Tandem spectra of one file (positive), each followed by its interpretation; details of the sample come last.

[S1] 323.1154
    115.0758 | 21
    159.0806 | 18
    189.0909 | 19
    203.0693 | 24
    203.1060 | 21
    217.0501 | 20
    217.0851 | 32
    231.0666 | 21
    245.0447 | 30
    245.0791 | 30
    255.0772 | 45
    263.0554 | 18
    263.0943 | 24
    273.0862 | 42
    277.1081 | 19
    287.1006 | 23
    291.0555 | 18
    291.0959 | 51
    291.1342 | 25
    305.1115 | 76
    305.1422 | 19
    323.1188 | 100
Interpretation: Tentative composition C16H20ClN2O3+. Retention time: 203 s.

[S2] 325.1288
    159.0806 | 38 C11H11O+
    173.0966 | 40 C12H13O+
    177.0545 | 35 C10H9O3+
    177.0907 | 37 C11H13O2+
    187.0753 | 41 C12H11O2+
    191.0700 | 42 C11H11O3+
    201.0912 | 56 C13H13O2+
    205.0490 | 35 C11H9O4+
    205.0854 | 43 C12H13O3+
    215.1066 | 39 C14H15O2+
    219.0649 | 44 C12H11O4+
    219.1011 | 54 C13H15O3+
    229.0858 | 43 C14H13O3+ (C2H8O4 lost)
    233.0795 | 43
    247.0598 | 61 C13H11O5+ (C3H10O2 lost)
    247.0960 | 62 C14H15O4+ (C2H6O3 lost)
    261.1115 | 48 C15H17O4+ (CH2O2 + H2O lost)
    265.1053 | 35
    289.1079 | 37 C16H17O5+ (2 H2O lost)
    293.1121 | 54
    307.1191 | 65 C16H19O6+ (H2O lost)
    325.1289 | 100 C16H21O7+ precursor
Interpretation: Likely formula C16H20O7 ([M+H]+, ion C16H21O7+). Retention time: 204 s.

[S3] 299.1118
    105.0701 | 31 C8H9+
    119.0859 | 31 C9H11+
    133.0650 | 31 C9H9O+
    151.0753 | 37 C9H11O2+
    161.0597 | 59 C10H9O2+
    165.0546 | 35 C9H9O3+
    175.0753 | 46 C11H11O2+
    177.0908 | 32 C11H13O2+
    179.0700 | 61 C10H11O3+
    189.0545 | 46 C11H9O3+
    193.0498 | 33 C10H9O4+
    193.0859 | 54 C11H13O3+
    203.0703 | 39 C12H11O3+ (C2H8O4 lost)
    203.1069 | 38 C13H15O2+ (CH4O5 lost)
    207.0648 | 71 C11H11O4+ (C3H8O3 lost)
    221.0458 | 33 C11H9O5+ (C3H10O2 lost)
    221.0807 | 100 C12H13O4+ (C2H6O3 lost)
    221.1147 | 32
    239.0907 | 54
    249.0751 | 51 C13H13O5+ (CH6O2 lost)
    267.0850 | 46
    281.1006 | 33
Interpretation: Likely formula C14H18O7 ([M+H]+, ion C14H19O7+). Retention time: 205 s.

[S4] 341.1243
    159.0805 | 51 C11H11O+
    175.0755 | 65 C11H11O2+
    182.0499 | 51
    189.0909 | 48 C12H13O2+
    203.0701 | 100 C12H11O3+
    217.0856 | 69 C13H13O3+
    221.0801 | 58
    231.0651 | 70 C13H11O4+
    231.1011 | 52 C14H15O3+
    235.0959 | 56 C13H15O4+
    245.0808 | 62 C14H13O4+ (C2H8O4 lost)
    245.1173 | 56 C15H17O3+ (CH4O5 lost)
    249.0754 | 77 C13H13O5+ (C3H8O3 lost)
    263.0551 | 54 C13H11O6+ (C3H10O2 lost)
    263.0908 | 98 C14H15O5+ (C2H6O3 lost)
    277.1087 | 51 C15H17O5+ (CH2O2 + H2O lost)
    281.1047 | 47
    291.0884 | 70 C15H15O6+ (CH6O2 lost)
    305.1398 | 48
    309.0989 | 61 C15H17O7+ (CH4O lost)
    323.1169 | 73
    341.1220 | 77 C16H21O8+ precursor
Interpretation: Tentative composition C16H21O8+. The call may need more than this one scan. Retention time: 207 s.

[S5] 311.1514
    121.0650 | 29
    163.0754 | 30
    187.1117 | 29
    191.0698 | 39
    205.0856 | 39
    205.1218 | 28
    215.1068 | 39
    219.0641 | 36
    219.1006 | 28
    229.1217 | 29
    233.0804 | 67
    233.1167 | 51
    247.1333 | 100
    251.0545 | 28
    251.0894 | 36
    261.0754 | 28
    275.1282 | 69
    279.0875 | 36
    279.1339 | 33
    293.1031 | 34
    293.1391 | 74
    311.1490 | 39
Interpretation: Likely metal adduct ion. Retention time: 207 s.

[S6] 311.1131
    121.0651 | 34 C8H9O+
    163.0753 | 39 C10H11O2+
    173.0596 | 35 C11H9O2+
    173.0962 | 41 C12H13O+
    177.0547 | 33 C10H9O3+
    177.0910 | 35 C11H13O2+
    191.0697 | 61 C11H11O3+
    205.0491 | 34 C11H9O4+
    205.0853 | 53
    215.1066 | 49 C14H15O2+ (CH4O5 lost)
    219.0643 | 51
    219.1002 | 36
    233.0450 | 38 C12H9O5+ (C3H10O2 lost)
    233.0804 | 77 C13H13O4+ (C2H6O3 lost)
    233.1168 | 57 C14H17O3+ (CH2O4 lost)
    247.1332 | 100
    251.0896 | 54
    275.1282 | 79
    279.0873 | 45 C14H15O6+ (CH4O lost)
    293.1028 | 38 C15H17O6+ (H2O lost)
    293.1389 | 82
    311.1119 | 68 C15H19O7+ precursor
Interpretation: The ion is C15H19O7+. This ion alone may not settle the call. Retention time: 208 s.

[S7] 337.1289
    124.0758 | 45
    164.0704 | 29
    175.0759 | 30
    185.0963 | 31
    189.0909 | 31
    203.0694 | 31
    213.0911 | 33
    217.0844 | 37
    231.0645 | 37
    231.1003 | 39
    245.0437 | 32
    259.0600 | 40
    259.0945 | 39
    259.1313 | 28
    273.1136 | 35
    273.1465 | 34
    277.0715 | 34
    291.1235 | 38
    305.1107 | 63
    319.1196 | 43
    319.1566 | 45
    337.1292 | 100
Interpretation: Reads as calcium adduct ion (CaC14H26O5Na+). Retention time: 208 s.

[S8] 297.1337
    131.0854 | 42 C10H11+
    135.0804 | 41 C9H11O+
    149.0598 | 47 C9H9O2+
    159.0803 | 48 C11H11O+
    163.0753 | 53 C10H11O2+
    173.0961 | 70 C12H13O+
    175.0752 | 42 C11H11O2+
    177.0547 | 81 C10H9O3+
    177.0909 | 54 C11H13O2+
    191.0698 | 73 C11H11O3+
    191.1065 | 61 C12H15O2+
    201.0909 | 60 C13H13O2+ (C2H8O4 lost)
    205.0494 | 79
    205.0847 | 53
    219.0651 | 90 C12H11O4+ (C3H10O2 lost)
    219.1012 | 100 C13H15O3+ (C2H6O3 lost)
    233.1165 | 64
    237.0742 | 80
    247.0959 | 52 C14H15O4+ (CH6O2 lost)
    265.0717 | 51
    279.1230 | 68 C15H19O5+ (H2O lost)
    297.1327 | 58 C15H21O6+ precursor
Interpretation: Likely formula C15H20O6 ([M+H]+, ion C15H21O6+). Retention time: 209 s.

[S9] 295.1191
    81.0705 | 42 C6H9+
    99.0808 | 57 C6H11O+
    147.0804 | 39 C10H11O+
    161.0597 | 47 C10H9O2+
    161.0961 | 48 C11H13O+
    175.0751 | 58 C11H11O2+
    189.0545 | 49 C11H9O3+
    189.0908 | 80 C12H13O2+
    203.0693 | 52
    203.1066 | 40 C13H15O2+ (C2H4O4 lost)
    217.0501 | 55 C12H9O4+ (C3H10O2 lost)
    217.0829 | 66
    217.1194 | 43
    231.1013 | 53 C14H15O3+ (CH2O2 + H2O lost)
    235.0600 | 60 C12H11O5+ (C3H8O lost)
    235.0952 | 63
    245.0914 | 67
    249.1116 | 59 C14H17O4+ (CH2O2 lost)
    263.0941 | 40
    277.1088 | 76 C15H17O5+ (H2O lost)
    277.1444 | 43
    295.1179 | 100 C15H19O6+ precursor
Interpretation: Tentative composition C15H19O6+. Retention time: 210 s.

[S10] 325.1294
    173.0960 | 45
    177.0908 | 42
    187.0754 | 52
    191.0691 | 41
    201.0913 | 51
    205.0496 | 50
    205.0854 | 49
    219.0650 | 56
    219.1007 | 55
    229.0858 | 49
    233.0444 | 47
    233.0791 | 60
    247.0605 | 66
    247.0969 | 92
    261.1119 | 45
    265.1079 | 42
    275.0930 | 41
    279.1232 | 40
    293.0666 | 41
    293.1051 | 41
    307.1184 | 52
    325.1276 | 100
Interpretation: Likely metal adduct ion. Retention time: 211 s.

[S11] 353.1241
    97.0652 | 38 C6H9O+
    147.0443 | 43 C9H7O2+
    159.0803 | 45 C11H11O+
    173.0961 | 40 C12H13O+
    187.0753 | 43 C12H11O2+
    201.0911 | 41 C13H13O2+
    215.0702 | 49 C13H11O3+
    215.1055 | 42
    229.1219 | 40 C15H17O2+
    233.0797 | 41
    243.0645 | 38 C14H11O4+
    247.0962 | 40 C14H15O4+
    257.0812 | 35 C15H13O4+ (C2H8O4 lost)
    261.0742 | 41
    275.0551 | 36 C14H11O6+ (C3H10O2 lost)
    275.0928 | 56 C15H15O5+ (C2H6O3 lost)
    289.1439 | 44
    317.1393 | 40
    321.1033 | 43
    335.1139 | 41 C17H19O7+ (H2O lost)
    335.1513 | 43
    353.1223 | 100 C17H21O8+ precursor
Interpretation: Tentative composition C17H21O8+. Retention time: 211 s.

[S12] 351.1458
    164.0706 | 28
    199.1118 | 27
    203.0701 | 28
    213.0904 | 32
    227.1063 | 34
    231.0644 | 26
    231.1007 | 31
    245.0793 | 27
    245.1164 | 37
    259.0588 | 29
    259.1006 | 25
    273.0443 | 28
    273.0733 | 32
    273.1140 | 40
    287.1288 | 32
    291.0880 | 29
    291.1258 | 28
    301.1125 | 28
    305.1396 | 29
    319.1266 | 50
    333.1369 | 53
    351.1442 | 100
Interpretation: The ion is C18H23O7+. This scan alone may not settle the call. Retention time: 212 s.

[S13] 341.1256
    175.0754 | 67 C11H11O2+
    189.0545 | 53 C11H9O3+
    189.0913 | 51 C12H13O2+
    190.1590 | 49
    193.0857 | 45 C11H13O3+
    203.0704 | 94 C12H11O3+
    203.1066 | 51 C13H15O2+
    217.0860 | 68 C13H13O3+
    221.0806 | 76 C12H13O4+
    231.0650 | 80 C13H11O4+
    231.1010 | 59 C14H15O3+
    235.0958 | 63 C13H15O4+
    245.0808 | 59 C14H13O4+ (C2H8O4 lost)
    245.1168 | 49 C15H17O3+ (CH4O5 lost)
    249.0749 | 70
    249.1107 | 47
    263.0909 | 100 C14H15O5+ (C2H6O3 lost)
    281.1028 | 48 C14H17O6+ (C2H4O2 lost)
    291.0872 | 77 C15H15O6+ (CH6O2 lost)
    309.0986 | 57 C15H17O7+ (CH4O lost)
    323.1136 | 53 C16H19O7+ (H2O lost)
    341.1216 | 90 C16H21O8+ precursor
Interpretation: Likely formula C16H20O8 ([M+H]+, ion C16H21O8+). Retention time: 214 s.

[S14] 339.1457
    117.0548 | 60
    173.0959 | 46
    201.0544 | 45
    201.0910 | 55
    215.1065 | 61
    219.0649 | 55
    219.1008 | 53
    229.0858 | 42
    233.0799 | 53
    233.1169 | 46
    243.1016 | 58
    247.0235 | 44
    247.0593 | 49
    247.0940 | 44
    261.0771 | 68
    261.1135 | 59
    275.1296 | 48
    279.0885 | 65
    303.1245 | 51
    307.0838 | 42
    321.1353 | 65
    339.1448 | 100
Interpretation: Likely metal adduct ion. Retention time: 214 s.

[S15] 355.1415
    168.0475 | 92
    173.0964 | 57 C12H13O+
    175.0756 | 58 C11H11O2+
    189.0905 | 66 C12H13O2+
    203.0699 | 72 C12H11O3+
    203.1066 | 60 C13H15O2+
    217.0502 | 68
    217.0861 | 100 C13H13O3+
    231.0641 | 57
    231.1008 | 79
    245.0805 | 63 C14H13O4+
    245.1175 | 63 C15H17O3+
    259.0970 | 70 C15H15O4+ (C2H8O4 lost)
    263.0557 | 56
    277.0717 | 70 C14H13O6+ (C3H10O2 lost)
    277.1079 | 98 C15H17O5+ (C2H6O3 lost)
    278.0835 | 100
    296.0954 | 97
    305.1035 | 72 C16H17O6+ (CH6O2 lost)
    323.1204 | 65
    337.1272 | 72
    355.1385 | 85 C17H23O8+ precursor
Interpretation: Likely formula C17H22O8 ([M+H]+, ion C17H23O8+). Retention time: 214 s.

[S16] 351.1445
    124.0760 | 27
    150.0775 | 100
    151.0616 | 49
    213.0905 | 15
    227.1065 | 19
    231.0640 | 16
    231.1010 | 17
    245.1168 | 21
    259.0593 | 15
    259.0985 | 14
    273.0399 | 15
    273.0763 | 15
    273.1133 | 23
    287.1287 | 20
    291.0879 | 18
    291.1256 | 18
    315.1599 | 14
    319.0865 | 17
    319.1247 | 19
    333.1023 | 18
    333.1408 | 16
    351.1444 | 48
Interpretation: The ion is C18H23O7+. This scan alone may not settle the call. Retention time: 218 s.

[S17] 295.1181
    83.0498 | 27 C5H7O+
    97.0652 | 38 C6H9O+
    109.0652 | 27 C7H9O+
    123.0807 | 33 C8H11O+
    139.0754 | 32 C8H11O2+
    151.0753 | 27 C9H11O2+
    175.0755 | 29 C11H11O2+
    189.0910 | 30 C12H13O2+
    189.1274 | 48 C13H17O+
    203.1067 | 28 C13H15O2+ (C2H4O4 lost)
    217.0866 | 34 C13H13O3+ (C2H6O3 lost)
    217.1223 | 100 C14H17O2+ (CH2O4 lost)
    231.1378 | 57
    235.0599 | 30 C12H11O5+ (C3H8O lost)
    235.0958 | 30
    235.1325 | 53
    245.0440 | 27
    249.1490 | 58
    259.1329 | 81
    277.0712 | 53
    277.1439 | 88
    295.1177 | 36 C15H19O6+ precursor
Interpretation: Tentative composition C15H19O6+. Retention time: 218 s.

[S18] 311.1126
    159.0805 | 41 C11H11O+
    163.0754 | 46 C10H11O2+
    173.0598 | 52 C11H9O2+
    173.0963 | 47 C12H13O+
    177.0547 | 39 C10H9O3+
    177.0910 | 45 C11H13O2+
    187.1116 | 41 C13H15O+
    191.0702 | 88 C11H11O3+
    205.0858 | 61 C12H13O3+
    215.1065 | 45 C14H15O2+ (CH4O5 lost)
    219.0283 | 73
    219.0645 | 85
    219.0996 | 42
    233.0809 | 100 C13H13O4+ (C2H6O3 lost)
    233.1168 | 68 C14H17O3+ (CH2O4 lost)
    247.1322 | 41
    251.0551 | 43 C12H11O6+ (C3H8O lost)
    251.0921 | 63 C13H15O5+ (C2H4O2 lost)
    261.0761 | 45 C14H13O5+ (CH6O2 lost)
    279.0872 | 63 C14H15O6+ (CH4O lost)
    293.1390 | 51
    311.1114 | 61 C15H19O7+ precursor
Interpretation: Tentative composition C15H19O7+. This ion alone may not settle the call. Retention time: 219 s.

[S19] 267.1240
    119.0857 | 53 C9H11+
    133.1012 | 42 C10H13+
    147.0804 | 58 C10H11O+
    161.0598 | 55 C10H9O2+
    161.0960 | 82 C11H13O+
    175.0753 | 56 C11H11O2+ (C3H8O3 lost)
    189.0546 | 41 C11H9O3+ (C3H10O2 lost)
    189.0908 | 100 C12H13O2+ (C2H6O3 lost)
    193.0857 | 45 C11H13O3+ (C3H6O2 lost)
    203.1065 | 49 C13H15O2+ (CH2O2 + H2O lost)
    203.1429 | 41
    207.0649 | 75 C11H11O4+ (C3H8O lost)
    207.1011 | 84 C12H15O3+ (C2H4O2 lost)
    209.1171 | 70 C12H17O3+ (C2H2O2 lost)
    217.0854 | 41 C13H13O3+ (CH6O2 lost)
    221.1169 | 53 C13H17O3+ (CH2O2 lost)
    231.1378 | 75
    235.0589 | 37
    235.0954 | 61
    249.1125 | 71 C14H17O4+ (H2O lost)
    249.1489 | 72
    267.1229 | 98 C14H19O5+ precursor
Interpretation: Tentative composition C14H19O5+. Retention time: 219 s.

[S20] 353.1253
    187.0755 | 40 C12H11O2+
    187.1119 | 41 C13H15O+
    201.0913 | 43 C13H13O2+
    215.0696 | 46
    215.1058 | 42
    229.0840 | 36
    229.1210 | 37
    233.0791 | 53
    243.0640 | 42
    247.0958 | 49 C14H15O4+
    257.1145 | 36
    261.0743 | 49
    275.0936 | 63 C15H15O5+ (C2H6O3 lost)
    275.1286 | 35 C16H19O4+ (CH2O4 lost)
    293.0661 | 37 C14H13O7+ (C3H8O lost)
    293.1061 | 43
    303.0868 | 43 C16H15O6+ (CH6O2 lost)
    317.1389 | 37
    321.0992 | 48 C16H17O7+ (CH4O lost)
    335.1187 | 45
    335.1507 | 38
    353.1224 | 100 C17H21O8+ precursor
Interpretation: Tentative composition C17H21O8+. Retention time: 220 s.

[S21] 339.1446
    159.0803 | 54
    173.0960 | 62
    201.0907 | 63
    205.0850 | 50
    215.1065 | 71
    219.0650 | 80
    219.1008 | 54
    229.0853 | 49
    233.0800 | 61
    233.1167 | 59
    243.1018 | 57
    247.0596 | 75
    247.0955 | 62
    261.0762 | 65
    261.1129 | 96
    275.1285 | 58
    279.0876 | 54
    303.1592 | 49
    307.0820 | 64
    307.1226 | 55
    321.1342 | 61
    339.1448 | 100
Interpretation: Likely metal adduct ion. Retention time: 221 s.

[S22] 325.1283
    149.0961 | 57 C10H13O+
    159.0804 | 47 C11H11O+
    159.1167 | 50 C12H15+
    173.0960 | 45 C12H13O+
    177.0907 | 46 C11H13O2+
    187.0752 | 64 C12H11O2+
    187.1117 | 48 C13H15O+
    201.0910 | 56 C13H13O2+
    205.0497 | 48 C11H9O4+
    205.0858 | 77 C12H13O3+
    215.0701 | 48 C13H11O3+
    219.0653 | 53 C12H11O4+
    219.1008 | 68
    233.0448 | 68
    233.0803 | 66 C13H13O4+ (C3H8O3 lost)
    233.1158 | 53
    247.0611 | 56 C13H11O5+ (C3H10O2 lost)
    247.0975 | 100 C14H15O4+ (C2H6O3 lost)
    265.1085 | 59 C14H17O5+ (C2H4O2 lost)
    275.0926 | 59 C15H15O5+ (CH6O2 lost)
    293.1039 | 62 C15H17O6+ (CH4O lost)
    325.1281 | 85 C16H21O7+ precursor
Interpretation: Tentative composition C16H21O7+. This scan alone may not settle the call. Retention time: 222 s.

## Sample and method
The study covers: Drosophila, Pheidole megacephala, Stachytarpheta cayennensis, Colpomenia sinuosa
Instrument: Q Exactive
Preparation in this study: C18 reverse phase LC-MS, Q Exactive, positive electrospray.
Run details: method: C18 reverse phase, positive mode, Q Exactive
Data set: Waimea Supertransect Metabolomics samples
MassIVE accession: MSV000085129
